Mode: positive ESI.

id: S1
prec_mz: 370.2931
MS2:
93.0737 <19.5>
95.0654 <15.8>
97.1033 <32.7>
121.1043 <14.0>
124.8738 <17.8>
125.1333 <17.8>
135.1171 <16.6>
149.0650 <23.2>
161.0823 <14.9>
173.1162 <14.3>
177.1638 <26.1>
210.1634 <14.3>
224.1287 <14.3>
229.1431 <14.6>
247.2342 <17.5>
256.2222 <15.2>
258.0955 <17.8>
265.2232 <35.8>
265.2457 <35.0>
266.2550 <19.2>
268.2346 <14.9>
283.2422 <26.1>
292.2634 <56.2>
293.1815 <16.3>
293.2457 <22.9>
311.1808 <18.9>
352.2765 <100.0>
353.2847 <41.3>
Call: Best ion formula, uncertain: C21H40NO4+. Another ion of the same compound would help confirm this. Eluted at 6.7 min.

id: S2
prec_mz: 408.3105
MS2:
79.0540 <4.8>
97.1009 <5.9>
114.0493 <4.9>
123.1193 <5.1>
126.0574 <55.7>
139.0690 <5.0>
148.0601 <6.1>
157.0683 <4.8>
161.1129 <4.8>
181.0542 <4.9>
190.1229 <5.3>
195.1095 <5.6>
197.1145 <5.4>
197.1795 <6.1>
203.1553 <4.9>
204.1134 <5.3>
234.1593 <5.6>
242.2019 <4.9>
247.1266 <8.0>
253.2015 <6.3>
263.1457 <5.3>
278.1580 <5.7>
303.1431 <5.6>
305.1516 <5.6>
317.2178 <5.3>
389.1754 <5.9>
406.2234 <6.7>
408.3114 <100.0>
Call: Best ion formula, uncertain: C24H42NO4+. Eluted at 5.3 min.

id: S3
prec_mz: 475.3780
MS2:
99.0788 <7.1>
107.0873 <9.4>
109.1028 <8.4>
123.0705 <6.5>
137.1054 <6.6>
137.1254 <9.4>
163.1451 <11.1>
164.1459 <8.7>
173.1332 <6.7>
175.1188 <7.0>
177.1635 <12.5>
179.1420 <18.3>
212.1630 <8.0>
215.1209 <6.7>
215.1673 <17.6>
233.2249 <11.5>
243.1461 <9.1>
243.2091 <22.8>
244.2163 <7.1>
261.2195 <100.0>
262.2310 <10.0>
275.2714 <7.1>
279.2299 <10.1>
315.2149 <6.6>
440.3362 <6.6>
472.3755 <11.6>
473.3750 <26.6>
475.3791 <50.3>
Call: Small ions: 109.1028 C8H13+, 107.0873 C8H11+. Eluted at 7.7 min.

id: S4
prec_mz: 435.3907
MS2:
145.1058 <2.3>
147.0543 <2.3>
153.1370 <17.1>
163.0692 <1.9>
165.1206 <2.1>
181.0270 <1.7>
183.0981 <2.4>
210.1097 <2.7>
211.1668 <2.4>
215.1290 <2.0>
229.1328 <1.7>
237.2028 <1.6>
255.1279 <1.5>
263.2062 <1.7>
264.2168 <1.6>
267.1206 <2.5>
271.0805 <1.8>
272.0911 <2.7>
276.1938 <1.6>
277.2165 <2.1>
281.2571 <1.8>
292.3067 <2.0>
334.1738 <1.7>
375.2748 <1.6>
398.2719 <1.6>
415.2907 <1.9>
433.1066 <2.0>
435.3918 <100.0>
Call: Tentative formulas, best first: C27H51N2O2+ (39% of fragment height). Eluted at 6.2 min.

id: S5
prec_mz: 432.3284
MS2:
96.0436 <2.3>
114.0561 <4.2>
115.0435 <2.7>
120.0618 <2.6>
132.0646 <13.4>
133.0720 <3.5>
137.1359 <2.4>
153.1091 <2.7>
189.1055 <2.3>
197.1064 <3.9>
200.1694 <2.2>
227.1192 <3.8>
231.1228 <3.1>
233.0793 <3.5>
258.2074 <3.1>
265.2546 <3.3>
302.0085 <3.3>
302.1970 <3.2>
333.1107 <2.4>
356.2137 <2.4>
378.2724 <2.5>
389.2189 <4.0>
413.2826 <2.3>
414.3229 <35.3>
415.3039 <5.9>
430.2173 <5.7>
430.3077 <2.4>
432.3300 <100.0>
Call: Neutral losses: NH3 to 415.3039. Small ions: 132.0646 C5H10NO3+, 114.0561 C5H8NO2+. Tentative formulas, best first: C23H46NO6+ (66% of fragment height). Eluted at 4.5 min.

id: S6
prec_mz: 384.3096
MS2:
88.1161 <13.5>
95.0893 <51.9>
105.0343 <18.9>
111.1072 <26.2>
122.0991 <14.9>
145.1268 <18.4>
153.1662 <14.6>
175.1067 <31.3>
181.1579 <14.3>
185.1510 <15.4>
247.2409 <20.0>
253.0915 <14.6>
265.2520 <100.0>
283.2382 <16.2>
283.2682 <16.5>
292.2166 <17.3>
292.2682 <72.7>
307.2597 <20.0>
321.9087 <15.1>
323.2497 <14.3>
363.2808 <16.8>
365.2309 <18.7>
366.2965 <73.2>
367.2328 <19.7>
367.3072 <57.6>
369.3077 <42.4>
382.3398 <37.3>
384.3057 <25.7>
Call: Best ion formula, uncertain: C22H42NO4+. Some main peaks are unassigned, so the spectrum may be mixed. Eluted at 7.0 min.

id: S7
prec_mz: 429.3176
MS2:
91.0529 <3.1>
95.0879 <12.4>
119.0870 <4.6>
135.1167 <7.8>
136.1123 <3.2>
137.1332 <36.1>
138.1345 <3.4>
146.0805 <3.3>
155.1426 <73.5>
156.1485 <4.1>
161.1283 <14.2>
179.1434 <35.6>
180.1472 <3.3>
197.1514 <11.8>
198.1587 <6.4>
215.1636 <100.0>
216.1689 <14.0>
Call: Best ion formula, uncertain: C24H45O6+. (p = 0.58). Eluted at 5.1 min.
Peak assignments: m/z 215.1636 C12H23O3+ | m/z 179.1434 C12H19O+ | m/z 155.1426 C10H19O+ | m/z 137.1332 C10H17+ | m/z 135.1167 C10H15+ | m/z 119.0870 C9H11+

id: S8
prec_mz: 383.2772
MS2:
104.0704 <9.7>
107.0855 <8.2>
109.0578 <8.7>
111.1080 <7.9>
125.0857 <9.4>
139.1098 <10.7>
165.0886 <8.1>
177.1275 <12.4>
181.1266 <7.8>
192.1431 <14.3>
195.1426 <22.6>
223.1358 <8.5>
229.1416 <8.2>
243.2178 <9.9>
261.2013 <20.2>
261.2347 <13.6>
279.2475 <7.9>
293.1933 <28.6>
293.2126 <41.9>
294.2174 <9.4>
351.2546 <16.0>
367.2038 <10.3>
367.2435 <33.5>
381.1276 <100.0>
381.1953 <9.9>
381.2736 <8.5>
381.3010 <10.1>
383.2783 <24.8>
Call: Neutral losses: CH4O to 351.2546. Small ions: 104.0704 C4H10NO2+. Eluted at 5.3 min.

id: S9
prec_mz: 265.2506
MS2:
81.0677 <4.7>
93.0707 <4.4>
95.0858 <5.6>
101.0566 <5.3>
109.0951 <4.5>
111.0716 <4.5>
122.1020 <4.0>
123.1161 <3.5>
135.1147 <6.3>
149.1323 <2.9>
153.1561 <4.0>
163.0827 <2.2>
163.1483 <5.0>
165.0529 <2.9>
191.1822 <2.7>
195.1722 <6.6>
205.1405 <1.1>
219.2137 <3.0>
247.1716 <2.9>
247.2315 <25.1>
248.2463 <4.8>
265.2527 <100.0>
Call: The ion is C18H33O+. A better scan would help confirm this. Eluted at 4.7 min.

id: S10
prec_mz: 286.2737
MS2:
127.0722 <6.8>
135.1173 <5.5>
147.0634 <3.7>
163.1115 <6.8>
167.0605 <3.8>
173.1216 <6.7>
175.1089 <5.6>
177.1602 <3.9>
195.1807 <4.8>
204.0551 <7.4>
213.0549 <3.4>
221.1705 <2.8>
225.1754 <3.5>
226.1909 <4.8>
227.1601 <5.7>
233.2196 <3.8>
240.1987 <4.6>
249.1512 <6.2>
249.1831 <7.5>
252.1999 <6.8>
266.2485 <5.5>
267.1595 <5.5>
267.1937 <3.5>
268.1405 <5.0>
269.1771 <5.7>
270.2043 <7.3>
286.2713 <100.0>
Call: Best ion formula, uncertain: C17H36NO2+. Eluted at 4.6 min.

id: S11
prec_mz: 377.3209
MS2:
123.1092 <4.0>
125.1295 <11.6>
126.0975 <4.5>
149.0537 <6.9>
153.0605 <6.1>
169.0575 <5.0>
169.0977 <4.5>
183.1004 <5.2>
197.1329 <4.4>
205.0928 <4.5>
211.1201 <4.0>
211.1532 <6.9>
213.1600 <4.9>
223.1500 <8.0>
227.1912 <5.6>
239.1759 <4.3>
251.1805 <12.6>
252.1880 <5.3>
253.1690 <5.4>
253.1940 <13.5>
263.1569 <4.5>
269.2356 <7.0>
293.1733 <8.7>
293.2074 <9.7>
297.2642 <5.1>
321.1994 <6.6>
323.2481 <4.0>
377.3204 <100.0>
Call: Best ion formula, uncertain: C28H41+. A better scan would help confirm this. Eluted at 9.0 min.

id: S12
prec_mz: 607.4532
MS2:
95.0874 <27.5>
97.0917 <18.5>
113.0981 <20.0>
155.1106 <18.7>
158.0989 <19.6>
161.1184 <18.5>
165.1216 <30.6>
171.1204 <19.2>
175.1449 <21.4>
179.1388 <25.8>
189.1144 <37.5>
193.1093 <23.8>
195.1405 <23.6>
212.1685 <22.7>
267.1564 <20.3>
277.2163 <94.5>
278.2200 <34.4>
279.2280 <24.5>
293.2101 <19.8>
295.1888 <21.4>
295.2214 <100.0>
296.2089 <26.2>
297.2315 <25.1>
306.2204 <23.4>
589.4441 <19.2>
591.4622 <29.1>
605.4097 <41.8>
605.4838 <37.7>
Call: Neutral losses: H2O to 589.4441. Small ions: 95.0874 C7H11+. Eluted at 7.7 min.

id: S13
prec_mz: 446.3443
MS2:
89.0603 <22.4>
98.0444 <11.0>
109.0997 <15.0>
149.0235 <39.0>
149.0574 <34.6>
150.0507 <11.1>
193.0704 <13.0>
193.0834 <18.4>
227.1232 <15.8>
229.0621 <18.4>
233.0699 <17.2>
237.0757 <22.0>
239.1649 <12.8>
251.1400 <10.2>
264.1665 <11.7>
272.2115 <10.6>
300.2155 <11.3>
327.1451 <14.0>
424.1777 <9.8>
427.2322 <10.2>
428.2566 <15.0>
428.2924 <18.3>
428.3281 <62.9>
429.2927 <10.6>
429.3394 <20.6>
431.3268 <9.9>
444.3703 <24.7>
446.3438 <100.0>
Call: Small ions: 89.0603 C4H9O2+. Possible markers: 89.0603 (polyethylene glycol unit). Eluted at 4.6 min.

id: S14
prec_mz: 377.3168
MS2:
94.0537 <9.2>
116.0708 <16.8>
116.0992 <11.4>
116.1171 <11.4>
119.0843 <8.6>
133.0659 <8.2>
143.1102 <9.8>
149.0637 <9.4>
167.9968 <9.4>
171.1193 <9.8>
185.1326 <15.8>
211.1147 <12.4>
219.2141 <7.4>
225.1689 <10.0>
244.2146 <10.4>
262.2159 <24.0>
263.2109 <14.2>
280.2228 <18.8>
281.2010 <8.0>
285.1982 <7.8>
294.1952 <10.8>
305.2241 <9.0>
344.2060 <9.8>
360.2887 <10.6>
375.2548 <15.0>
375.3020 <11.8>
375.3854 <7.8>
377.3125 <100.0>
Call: Neutral losses: NH3 to 360.2887. Small ions: 116.1171 C5H14N3+, 116.0708 C5H10NO2+. Eluted at 7.1 min.

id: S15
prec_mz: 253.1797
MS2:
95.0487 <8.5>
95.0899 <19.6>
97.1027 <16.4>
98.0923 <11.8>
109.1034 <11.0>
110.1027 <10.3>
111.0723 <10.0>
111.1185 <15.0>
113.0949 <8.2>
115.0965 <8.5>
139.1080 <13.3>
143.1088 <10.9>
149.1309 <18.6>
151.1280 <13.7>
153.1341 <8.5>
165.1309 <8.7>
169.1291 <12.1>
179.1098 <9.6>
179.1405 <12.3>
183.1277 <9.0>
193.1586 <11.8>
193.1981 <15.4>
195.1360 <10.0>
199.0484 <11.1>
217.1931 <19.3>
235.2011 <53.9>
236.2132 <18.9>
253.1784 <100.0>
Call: Best ion formula, uncertain: C15H25O3+. Eluted at 5.5 min.

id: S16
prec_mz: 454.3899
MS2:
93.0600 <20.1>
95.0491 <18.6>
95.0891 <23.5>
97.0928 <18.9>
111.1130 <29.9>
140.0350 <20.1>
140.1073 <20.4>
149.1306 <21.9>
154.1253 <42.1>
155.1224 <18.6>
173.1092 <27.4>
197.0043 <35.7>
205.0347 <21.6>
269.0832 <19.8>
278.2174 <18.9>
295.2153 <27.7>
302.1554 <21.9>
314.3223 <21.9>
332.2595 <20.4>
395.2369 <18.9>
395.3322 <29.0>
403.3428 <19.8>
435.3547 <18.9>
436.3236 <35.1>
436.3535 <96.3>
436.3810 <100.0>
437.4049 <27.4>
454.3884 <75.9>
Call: Best ion formula, uncertain: C27H52NO4+. A better scan would help confirm this. Some main peaks are unassigned, so the spectrum may be mixed. Eluted at 7.3 min.

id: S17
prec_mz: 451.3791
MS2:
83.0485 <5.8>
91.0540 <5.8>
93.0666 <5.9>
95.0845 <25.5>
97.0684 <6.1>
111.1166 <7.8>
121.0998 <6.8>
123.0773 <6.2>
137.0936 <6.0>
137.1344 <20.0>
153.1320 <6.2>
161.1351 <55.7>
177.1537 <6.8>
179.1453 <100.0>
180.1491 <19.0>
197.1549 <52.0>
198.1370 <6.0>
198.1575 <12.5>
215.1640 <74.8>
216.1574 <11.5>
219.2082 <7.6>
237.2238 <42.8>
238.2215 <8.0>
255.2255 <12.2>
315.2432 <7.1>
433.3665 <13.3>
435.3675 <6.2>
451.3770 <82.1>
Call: Best ion formula, uncertain: C28H51O4+. A better scan would help confirm this. Eluted at 8.7 min.

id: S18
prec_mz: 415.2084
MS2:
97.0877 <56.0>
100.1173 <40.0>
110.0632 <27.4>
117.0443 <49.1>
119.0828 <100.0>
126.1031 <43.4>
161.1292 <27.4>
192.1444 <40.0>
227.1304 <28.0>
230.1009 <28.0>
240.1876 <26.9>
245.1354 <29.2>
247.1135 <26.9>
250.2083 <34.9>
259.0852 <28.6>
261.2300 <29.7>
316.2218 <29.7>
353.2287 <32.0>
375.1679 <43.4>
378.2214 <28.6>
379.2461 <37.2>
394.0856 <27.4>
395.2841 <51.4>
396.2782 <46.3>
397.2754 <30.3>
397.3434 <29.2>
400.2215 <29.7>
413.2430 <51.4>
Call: Best ion formula, uncertain: C24H31O6+. A better scan would help confirm this. Some main peaks are unassigned, so the spectrum may be mixed. Eluted at 5.3 min.

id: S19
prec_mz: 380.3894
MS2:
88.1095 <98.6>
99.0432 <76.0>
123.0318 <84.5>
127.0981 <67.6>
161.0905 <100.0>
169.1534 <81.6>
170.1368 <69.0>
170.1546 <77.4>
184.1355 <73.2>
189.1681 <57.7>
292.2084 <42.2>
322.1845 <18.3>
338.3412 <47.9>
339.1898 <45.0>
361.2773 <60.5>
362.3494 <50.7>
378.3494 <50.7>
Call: Neutral losses: C3H6 to 338.3412. Small ions: 161.0905 C6H13N2O3+. Eluted at 8.8 min.

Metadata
Source: Homo sapiens
Instrument: maXis
Preparation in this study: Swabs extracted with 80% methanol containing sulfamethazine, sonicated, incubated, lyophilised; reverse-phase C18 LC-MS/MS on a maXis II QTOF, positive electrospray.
This injection: material: skin swab; extract: 80% methanol; method: reverse phase C18, positive ESI, maXis II; clinical group: deceased; treatment: decomposition of donor body outdoors
Dataset: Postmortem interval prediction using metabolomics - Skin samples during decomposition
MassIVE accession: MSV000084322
